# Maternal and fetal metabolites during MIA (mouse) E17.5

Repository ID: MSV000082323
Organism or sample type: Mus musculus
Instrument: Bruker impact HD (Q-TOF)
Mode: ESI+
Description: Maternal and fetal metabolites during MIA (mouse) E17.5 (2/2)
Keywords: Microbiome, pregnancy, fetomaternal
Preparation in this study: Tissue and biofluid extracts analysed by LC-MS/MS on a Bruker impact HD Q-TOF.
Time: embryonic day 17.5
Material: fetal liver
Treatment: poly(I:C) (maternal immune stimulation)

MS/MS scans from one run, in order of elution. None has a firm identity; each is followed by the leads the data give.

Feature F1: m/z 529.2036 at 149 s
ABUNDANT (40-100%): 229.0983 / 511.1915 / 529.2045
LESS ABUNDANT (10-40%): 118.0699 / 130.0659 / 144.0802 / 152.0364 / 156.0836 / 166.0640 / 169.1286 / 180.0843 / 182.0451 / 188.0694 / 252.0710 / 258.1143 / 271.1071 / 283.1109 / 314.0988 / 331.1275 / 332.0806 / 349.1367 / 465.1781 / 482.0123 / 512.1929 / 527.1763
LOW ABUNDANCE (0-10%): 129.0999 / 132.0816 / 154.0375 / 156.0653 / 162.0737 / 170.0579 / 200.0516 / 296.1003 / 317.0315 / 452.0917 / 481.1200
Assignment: Ion C23H33N2O12+, likely [M+H]+ of C23H32N2O12; structure open. This scan alone may not settle the call.
Peak formulas, by exact mass: 130.0659 = C9H8N+; 132.0816 = C9H10N+; 144.0802 = C10H10N+; 156.0653 = C7H10NO3+; 182.0451 = C8H8NO4+; 229.0983 = C13H13N2O2+; 252.0710 = C8H14NO8+; 258.1143 = C15H16NO3+; 271.1071 = C15H15N2O3+; 283.1109 = C21H15O+; 314.0988 = C14H18O8+•; 331.1275 = C17H19N2O5+; 332.0806 = C9H18NO12+; 511.1915 = C23H31N2O11+; 529.2045 = C23H33N2O12+ (precursor)
Chance of each structure for C23H32N2O12 [M+H]+: 11% NC(Cc1c[nH]c2ccccc12)C(=O)OC1C(OC2(CO)OC(CO)C(O)C2O)OC(CO)C(O)C1O; 89% something else

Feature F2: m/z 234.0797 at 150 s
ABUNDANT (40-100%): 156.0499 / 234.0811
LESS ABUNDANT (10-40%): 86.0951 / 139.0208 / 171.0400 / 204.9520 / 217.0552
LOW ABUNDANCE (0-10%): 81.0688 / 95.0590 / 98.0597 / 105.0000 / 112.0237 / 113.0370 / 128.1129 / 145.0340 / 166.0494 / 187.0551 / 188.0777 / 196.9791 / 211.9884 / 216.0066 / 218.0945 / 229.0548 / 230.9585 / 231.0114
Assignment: Ion formula probably C9H16NO4S+. The call may need more than this one scan.

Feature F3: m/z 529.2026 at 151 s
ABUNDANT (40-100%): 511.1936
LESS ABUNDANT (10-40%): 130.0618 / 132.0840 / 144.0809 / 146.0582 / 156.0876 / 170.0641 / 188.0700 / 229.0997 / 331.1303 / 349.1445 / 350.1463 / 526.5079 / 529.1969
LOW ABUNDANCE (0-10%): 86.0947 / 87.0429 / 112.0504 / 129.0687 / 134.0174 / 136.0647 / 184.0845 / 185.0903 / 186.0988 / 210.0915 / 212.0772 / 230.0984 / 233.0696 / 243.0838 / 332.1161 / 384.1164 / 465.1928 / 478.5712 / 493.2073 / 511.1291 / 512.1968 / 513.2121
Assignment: Ion C23H33N2O12+, likely [M+H]+ of C23H32N2O12; structure open. This scan alone may not settle the call.
Peak formulas, by exact mass: 144.0809 = C10H10N+; 188.0700 = C11H10NO2+; 210.0915 = C14H12NO+; 212.0772 = C6H14NO7+; 233.0696 = C15H9N2O+; 243.0838 = C6H15N2O8+; 331.1303 = C17H19N2O5+; 511.1936 = C23H31N2O11+
Chance of each structure for C23H32N2O12 [M+H]+: 11% NC(Cc1c[nH]c2ccccc12)C(=O)OC1C(OC2(CO)OC(CO)C(O)C2O)OC(CO)C(O)C1O; 89% something else

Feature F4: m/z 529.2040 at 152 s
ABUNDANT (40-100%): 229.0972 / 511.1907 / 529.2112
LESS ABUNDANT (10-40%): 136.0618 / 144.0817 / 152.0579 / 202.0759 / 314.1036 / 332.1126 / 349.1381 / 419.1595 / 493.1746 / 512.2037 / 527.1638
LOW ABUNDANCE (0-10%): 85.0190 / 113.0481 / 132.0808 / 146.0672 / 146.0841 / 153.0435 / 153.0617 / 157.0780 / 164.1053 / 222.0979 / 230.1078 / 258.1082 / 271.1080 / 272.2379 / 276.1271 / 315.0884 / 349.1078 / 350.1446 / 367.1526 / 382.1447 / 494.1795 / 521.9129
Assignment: Ion C23H33N2O12+, likely [M+H]+ of C23H32N2O12; structure open. This scan alone may not settle the call.
Peak formulas, by exact mass: 132.0808 = C9H10N+; 144.0817 = C10H10N+; 152.0579 = C7H8N2O2+•; 222.0979 = C8H16NO6+; 229.0972 = C13H13N2O2+; 271.1080 = C15H15N2O3+; 272.2379 = C19H30N+; 332.1126 = C17H18NO6+; 349.1381 = C17H21N2O6+; 350.1446 = C14H24NO9+; 419.1595 = C21H25NO8+•; 511.1907 = C23H31N2O11+; 512.2037 = C23H32N2O11+•
Chance of each structure for C23H32N2O12 [M+H]+: 11% NC(Cc1c[nH]c2ccccc12)C(=O)OC1C(OC2(CO)OC(CO)C(O)C2O)OC(CO)C(O)C1O; 89% something else

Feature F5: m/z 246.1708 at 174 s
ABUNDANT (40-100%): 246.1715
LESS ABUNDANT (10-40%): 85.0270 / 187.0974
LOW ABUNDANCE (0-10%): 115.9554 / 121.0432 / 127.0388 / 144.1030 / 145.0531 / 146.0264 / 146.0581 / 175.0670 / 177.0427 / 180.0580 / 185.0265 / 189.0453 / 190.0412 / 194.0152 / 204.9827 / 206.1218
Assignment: Ion formula C12H24NO4+; adduct and structure open.

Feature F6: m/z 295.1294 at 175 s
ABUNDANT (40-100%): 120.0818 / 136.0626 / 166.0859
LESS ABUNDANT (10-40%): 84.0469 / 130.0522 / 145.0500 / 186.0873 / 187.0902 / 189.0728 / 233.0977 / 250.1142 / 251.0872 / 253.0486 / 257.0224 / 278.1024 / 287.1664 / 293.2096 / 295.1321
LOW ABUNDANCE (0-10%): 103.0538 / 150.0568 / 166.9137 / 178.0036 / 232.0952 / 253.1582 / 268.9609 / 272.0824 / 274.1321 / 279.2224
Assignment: Tentatively Glutamylphenylalanine, NC(CCC(=O)NC(Cc1ccccc1)C(=O)O)C(=O)O (C14H18N2O5, [M+H]+). Likely class: Carboxylic acids and derivatives.
Peak formulas, by exact mass: 103.0538 = C8H7+; 120.0818 = C8H10N+; 130.0522 = C8H6N2+•; 136.0626 = C7H8N2O+•; 145.0500 = C6H9O4+; 166.0859 = C9H12NO2+; 278.1024 = C14H16NO5+; 295.1321 = C14H19N2O5+ (precursor)
Chance of each structure for C14H18N2O5 [M+H]+: 56% Glutamylphenylalanine, NC(CCC(=O)NC(Cc1ccccc1)C(=O)O)C(=O)O; 44% something else

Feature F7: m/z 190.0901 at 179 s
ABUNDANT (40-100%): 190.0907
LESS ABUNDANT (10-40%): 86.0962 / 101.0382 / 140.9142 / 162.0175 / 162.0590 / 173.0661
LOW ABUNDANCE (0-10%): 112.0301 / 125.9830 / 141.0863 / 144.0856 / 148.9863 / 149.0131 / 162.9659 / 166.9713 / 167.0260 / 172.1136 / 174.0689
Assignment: Ion formula C8H16NO2S+; adduct and structure open. This scan alone may not settle the call.

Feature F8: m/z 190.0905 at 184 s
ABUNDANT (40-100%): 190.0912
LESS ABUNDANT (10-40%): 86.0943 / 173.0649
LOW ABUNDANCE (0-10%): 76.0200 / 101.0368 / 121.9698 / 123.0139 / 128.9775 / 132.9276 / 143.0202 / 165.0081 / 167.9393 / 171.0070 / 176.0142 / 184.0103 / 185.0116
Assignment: Ion formula C8H16NO2S+; adduct and structure open. This scan alone may not settle the call.

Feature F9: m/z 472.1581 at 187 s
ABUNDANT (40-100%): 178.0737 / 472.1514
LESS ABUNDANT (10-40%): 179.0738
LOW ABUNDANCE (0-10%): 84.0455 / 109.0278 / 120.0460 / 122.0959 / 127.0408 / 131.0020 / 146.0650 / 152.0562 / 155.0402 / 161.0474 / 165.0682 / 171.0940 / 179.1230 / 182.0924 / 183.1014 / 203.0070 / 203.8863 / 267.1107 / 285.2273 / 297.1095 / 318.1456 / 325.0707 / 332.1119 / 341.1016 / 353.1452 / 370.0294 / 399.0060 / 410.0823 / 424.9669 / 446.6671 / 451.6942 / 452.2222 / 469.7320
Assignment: Ion formula probably C20H22N7O7+. This scan alone may not settle the call.
Peak formulas, by exact mass: 84.0455 = C4H6NO+; 122.0959 = C8H12N+; 179.0738 = C13H9N+•; 182.0924 = C8H12N3O2+; 183.1014 = C10H15O3+; 410.0823 = C17H12N7O6+
Chance of each structure for C20H21N7O7 [M+H]+: 33% 10-Formyldihydrofolate, Nc1nc2c(c(=O)[nH]1)N=C(CN(C=O)c1ccc(C(=O)NC(CCC(=O)O)C(=O)O)cc1)CN2; 67% something else

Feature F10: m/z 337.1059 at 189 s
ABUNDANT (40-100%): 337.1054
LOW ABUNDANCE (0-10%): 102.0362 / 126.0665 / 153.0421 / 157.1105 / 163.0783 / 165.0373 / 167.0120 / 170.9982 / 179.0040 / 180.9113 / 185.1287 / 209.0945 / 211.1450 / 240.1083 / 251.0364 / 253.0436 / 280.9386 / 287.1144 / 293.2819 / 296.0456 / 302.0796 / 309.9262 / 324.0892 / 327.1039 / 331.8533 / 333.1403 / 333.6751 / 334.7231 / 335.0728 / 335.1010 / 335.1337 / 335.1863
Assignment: Ion formula C18H18NaO5+; adduct and structure open. Another ion of the same compound would help confirm this.

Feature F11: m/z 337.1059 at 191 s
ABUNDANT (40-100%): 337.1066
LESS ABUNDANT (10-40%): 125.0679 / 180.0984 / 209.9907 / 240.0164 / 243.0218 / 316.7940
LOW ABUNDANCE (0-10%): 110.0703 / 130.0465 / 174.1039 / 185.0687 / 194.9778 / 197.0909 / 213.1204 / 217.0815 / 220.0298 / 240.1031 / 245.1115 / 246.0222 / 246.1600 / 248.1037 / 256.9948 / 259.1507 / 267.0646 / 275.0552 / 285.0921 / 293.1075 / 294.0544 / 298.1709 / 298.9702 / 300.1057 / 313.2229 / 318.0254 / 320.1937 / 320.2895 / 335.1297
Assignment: Ion formula C18H18NaO5+; adduct and structure open. Another ion of the same compound would help confirm this.

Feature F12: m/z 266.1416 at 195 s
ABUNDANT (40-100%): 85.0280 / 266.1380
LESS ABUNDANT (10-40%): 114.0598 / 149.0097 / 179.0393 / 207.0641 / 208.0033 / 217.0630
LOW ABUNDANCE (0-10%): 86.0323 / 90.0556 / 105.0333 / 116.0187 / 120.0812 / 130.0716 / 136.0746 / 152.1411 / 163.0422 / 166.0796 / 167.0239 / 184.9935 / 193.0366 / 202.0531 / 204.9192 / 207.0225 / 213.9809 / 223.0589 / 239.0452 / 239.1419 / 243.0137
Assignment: Small ions: 120.0812 C8H10N+, 90.0556 C3H8NO2+.

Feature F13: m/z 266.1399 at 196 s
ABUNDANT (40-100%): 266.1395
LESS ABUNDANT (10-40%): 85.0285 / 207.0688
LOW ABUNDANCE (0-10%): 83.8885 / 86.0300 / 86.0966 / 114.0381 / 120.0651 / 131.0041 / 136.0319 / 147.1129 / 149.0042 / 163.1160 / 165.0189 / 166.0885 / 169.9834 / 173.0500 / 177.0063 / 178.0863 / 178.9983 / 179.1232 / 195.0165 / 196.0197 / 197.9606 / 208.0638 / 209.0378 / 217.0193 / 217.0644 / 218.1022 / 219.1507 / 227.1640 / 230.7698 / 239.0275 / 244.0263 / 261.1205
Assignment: Ion formula probably C14H20NO4+. This scan alone may not settle the call.
Peak formulas, by exact mass: 85.0285 = C4H5O2+; 178.0863 = C10H12NO2+; 266.1395 = C14H20NO4+ (precursor)

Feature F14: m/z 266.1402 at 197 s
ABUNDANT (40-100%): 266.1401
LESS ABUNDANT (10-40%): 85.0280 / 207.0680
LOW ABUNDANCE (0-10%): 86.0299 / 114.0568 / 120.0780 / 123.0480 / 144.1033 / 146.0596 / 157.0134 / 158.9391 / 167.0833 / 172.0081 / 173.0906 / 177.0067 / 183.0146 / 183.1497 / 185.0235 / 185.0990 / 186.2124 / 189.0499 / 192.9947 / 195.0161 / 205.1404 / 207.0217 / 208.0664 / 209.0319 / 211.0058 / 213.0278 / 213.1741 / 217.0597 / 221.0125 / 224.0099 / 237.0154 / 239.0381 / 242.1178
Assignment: Ion formula probably C14H20NO4+.
Peak formulas, by exact mass: 85.0280 = C4H5O2+; 146.0596 = C9H8NO+; 266.1401 = C14H20NO4+ (precursor)

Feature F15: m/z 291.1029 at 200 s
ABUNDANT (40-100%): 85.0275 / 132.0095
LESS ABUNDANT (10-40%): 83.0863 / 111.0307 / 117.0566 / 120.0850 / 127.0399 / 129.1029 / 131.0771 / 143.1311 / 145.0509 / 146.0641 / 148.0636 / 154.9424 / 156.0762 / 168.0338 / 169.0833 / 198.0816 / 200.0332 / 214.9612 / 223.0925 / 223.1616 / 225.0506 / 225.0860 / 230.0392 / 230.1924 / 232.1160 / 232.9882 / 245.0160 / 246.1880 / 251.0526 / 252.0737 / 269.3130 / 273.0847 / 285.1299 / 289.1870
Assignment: Small ions: 129.1029 C6H13N2O+, 127.0399 C6H7O3+, 83.0863 C6H11+.
